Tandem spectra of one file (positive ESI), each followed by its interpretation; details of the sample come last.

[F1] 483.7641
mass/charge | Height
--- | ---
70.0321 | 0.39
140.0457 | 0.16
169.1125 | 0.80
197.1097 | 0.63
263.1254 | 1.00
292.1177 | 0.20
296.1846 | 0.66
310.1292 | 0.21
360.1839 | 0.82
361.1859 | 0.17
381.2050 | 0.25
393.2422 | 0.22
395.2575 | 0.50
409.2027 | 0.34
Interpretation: Small ions: 140.0457 C5H6N3O2+. tR 3.5 min.

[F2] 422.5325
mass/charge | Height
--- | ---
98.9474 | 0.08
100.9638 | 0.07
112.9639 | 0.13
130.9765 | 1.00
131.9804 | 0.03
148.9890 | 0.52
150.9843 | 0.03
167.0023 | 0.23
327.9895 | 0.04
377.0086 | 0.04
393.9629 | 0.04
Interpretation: Likely inorganic or metal-containing ion. Estimated probability 0.80. tR 3.9 min.

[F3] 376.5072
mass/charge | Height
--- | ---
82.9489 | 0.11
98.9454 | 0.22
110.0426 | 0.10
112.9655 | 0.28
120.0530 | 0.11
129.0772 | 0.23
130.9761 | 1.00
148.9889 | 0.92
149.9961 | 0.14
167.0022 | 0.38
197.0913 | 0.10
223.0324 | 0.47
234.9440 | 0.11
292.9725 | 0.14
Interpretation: Likely inorganic or metal-containing ion. A better scan would help confirm this. Estimated probability 0.78. tR 4.0 min.

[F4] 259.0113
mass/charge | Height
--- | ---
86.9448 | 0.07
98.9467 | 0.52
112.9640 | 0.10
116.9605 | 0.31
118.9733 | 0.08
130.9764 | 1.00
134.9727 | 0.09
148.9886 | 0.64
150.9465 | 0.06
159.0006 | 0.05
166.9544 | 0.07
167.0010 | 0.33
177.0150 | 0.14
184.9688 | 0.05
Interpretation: Likely inorganic or metal-containing ion. A better scan would help confirm this. Estimated probability 0.74. tR 4.3 min.

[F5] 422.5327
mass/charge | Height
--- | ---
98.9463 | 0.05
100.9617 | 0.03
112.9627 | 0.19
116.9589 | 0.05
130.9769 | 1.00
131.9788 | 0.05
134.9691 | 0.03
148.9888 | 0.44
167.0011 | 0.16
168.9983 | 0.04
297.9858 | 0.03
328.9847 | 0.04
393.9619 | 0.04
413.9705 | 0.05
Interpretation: Likely inorganic or metal-containing ion. Estimated probability 0.80. tR 4.5 min.

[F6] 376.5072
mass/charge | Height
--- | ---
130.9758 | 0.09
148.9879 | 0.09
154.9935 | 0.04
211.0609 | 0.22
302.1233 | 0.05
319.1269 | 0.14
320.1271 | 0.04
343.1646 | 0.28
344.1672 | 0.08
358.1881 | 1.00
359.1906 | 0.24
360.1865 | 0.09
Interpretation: Likely inorganic or metal-containing ion. A better scan would help confirm this. Estimated probability 0.78. tR 4.6 min.

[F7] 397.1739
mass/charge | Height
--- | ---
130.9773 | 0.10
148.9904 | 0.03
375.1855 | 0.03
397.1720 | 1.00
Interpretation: Ion formula probably C20H26N2NaO5+. A better scan would help confirm this. tR 4.6 min.

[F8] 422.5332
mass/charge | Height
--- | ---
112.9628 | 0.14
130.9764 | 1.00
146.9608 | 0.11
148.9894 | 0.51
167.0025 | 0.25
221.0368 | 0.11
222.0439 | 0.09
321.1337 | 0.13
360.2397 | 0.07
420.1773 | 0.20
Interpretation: Likely inorganic or metal-containing ion. Estimated probability 0.80. tR 5.2 min.

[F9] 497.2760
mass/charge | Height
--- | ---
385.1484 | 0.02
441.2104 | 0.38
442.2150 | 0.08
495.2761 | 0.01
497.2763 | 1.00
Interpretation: Ion formula probably C26H34N8NaO+. A better scan would help confirm this. tR 5.6 min.

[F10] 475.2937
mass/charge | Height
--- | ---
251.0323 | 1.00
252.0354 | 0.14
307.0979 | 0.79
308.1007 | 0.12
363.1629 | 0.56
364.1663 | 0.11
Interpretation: Ion formula probably C26H35N8O+. This ion alone may not settle the call. Some main peaks are unassigned, so the spectrum may be mixed. tR 5.7 min.

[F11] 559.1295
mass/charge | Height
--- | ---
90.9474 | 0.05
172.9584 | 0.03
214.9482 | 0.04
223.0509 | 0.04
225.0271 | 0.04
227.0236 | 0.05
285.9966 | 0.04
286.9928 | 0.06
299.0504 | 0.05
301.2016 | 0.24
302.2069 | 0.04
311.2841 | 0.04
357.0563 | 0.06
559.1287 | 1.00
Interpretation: Ion formula probably C26H25ClN6NaO3S+. A better scan would help confirm this. tR 6.2 min.

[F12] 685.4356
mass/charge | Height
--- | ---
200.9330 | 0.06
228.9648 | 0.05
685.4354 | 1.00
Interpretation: Ion formula probably C42H63NaO4P+. A better scan would help confirm this. tR 6.4 min.

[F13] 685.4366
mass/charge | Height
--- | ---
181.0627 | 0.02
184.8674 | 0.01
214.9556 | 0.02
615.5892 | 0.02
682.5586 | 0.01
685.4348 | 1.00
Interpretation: Ion formula probably C42H63NaO4P+. A better scan would help confirm this. tR 6.7 min.

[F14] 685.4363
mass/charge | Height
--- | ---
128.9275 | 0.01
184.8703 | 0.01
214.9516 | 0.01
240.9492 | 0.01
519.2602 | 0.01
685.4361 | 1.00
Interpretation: The ion is C42H63NaO4P+. This ion alone may not settle the call. tR 7.1 min.

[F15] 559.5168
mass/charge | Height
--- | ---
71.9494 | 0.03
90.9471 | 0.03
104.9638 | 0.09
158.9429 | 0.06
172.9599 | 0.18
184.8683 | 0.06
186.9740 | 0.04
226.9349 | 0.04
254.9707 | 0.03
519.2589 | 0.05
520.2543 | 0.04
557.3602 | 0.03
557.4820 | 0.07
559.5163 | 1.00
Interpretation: Likely inorganic or metal-containing ion. Estimated probability 0.80. tR 7.6 min.

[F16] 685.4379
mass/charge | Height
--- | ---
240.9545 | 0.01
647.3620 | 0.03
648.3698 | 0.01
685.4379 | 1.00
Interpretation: Ion formula probably C42H63NaO4P+. This ion alone may not settle the call. tR 7.7 min.

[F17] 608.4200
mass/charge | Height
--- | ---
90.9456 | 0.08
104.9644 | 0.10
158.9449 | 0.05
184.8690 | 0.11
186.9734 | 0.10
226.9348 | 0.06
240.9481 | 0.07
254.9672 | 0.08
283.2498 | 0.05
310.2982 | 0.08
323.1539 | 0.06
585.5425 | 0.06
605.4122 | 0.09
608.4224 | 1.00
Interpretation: Ion formula probably C31H64NO6P2+. A better scan would help confirm this. tR 7.9 min.

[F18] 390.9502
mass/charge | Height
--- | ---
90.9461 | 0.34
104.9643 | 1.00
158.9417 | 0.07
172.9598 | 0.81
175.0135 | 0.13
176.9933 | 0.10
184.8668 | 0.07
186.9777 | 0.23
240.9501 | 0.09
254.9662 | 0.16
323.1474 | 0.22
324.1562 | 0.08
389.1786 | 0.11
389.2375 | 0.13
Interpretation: Likely inorganic or metal-containing ion. Estimated probability 0.80. tR 8.2 min.

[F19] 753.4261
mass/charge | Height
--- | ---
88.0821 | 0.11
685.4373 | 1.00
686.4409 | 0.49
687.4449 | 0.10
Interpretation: Tentative formulas, best first: C40H67O9P2+ 0.11. tR 8.4 min.

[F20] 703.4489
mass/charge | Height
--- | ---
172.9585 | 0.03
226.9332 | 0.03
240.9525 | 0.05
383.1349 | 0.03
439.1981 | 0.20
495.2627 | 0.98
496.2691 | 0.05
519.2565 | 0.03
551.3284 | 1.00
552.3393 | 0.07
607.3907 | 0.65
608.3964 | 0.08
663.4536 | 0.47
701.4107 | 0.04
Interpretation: Ion formula probably C42H65NaO5P+. Estimated probability 0.87. tR 8.5 min.
Peak formulas, by exact mass: 495.2627 = C28H41NaO4P+; 551.3284 = C34H48O4P+

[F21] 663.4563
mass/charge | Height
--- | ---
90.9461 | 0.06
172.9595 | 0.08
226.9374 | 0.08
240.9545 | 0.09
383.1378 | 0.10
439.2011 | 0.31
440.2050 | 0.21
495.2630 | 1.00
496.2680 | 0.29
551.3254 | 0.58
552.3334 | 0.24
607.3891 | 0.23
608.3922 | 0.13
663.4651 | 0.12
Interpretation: The ion is C42H64O4P+. A better scan would help confirm this. tR 8.5 min.

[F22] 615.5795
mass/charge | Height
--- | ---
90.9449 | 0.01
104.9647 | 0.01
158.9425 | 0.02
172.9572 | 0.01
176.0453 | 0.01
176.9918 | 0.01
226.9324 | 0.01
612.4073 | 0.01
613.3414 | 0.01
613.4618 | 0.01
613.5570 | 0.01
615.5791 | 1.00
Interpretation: Likely inorganic or metal-containing ion. Estimated probability 0.80. tR 9.0 min.

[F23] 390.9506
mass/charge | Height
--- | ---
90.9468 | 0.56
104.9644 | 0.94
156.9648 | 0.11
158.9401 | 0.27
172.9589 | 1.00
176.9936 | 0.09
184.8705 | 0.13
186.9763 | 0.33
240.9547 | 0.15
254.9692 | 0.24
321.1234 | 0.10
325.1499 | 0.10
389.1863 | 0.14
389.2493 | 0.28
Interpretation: Likely inorganic or metal-containing ion. Estimated probability 0.80. tR 9.1 min.

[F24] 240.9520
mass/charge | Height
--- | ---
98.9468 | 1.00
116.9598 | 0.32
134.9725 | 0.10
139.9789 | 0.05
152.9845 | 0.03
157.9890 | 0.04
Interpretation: Likely inorganic or metal-containing ion. Estimated probability 0.80. tR 9.5 min.

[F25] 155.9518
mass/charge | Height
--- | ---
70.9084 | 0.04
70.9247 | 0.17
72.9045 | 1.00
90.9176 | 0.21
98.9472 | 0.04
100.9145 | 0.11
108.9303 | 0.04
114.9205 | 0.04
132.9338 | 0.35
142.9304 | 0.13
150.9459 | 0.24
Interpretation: Likely inorganic or metal-containing ion. Estimated probability 0.80. tR 9.5 min.

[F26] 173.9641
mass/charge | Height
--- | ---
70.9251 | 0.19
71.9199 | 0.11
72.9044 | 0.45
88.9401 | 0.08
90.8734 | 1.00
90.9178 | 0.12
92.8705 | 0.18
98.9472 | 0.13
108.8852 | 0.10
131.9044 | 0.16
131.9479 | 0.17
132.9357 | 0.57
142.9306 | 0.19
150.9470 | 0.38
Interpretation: Likely inorganic or metal-containing ion. Estimated probability 0.80. tR 9.5 min.

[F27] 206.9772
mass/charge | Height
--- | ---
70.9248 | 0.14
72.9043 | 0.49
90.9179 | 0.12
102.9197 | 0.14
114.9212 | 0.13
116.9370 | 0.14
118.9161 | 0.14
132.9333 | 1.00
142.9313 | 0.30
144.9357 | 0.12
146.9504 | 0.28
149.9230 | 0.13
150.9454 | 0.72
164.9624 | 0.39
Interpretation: Likely inorganic or metal-containing ion. Estimated probability 0.80. tR 9.5 min.

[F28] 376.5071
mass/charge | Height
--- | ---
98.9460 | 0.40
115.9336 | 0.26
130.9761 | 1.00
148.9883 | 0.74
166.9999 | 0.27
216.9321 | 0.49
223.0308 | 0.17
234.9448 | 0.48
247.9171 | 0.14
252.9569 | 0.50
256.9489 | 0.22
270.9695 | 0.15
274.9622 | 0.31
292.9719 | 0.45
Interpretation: Likely inorganic or metal-containing ion. Estimated probability 0.80. tR 9.6 min.

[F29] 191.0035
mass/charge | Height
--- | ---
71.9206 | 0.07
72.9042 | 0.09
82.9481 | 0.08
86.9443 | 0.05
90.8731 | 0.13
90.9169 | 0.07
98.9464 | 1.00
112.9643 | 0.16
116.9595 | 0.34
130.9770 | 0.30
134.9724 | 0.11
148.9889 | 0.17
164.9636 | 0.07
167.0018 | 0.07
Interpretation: Likely inorganic or metal-containing ion. Estimated probability 0.80. tR 9.6 min.

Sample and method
Organism listed for the study: Skin microbe isolates
Mass spectrometer: impact HD
Sample: setting: human skin isolate; extract: SPE HLB, 100% MeOH elution; medium: TSB; material: culture extract of skin isolate
Data set: Human Skin Microbiome Isolates
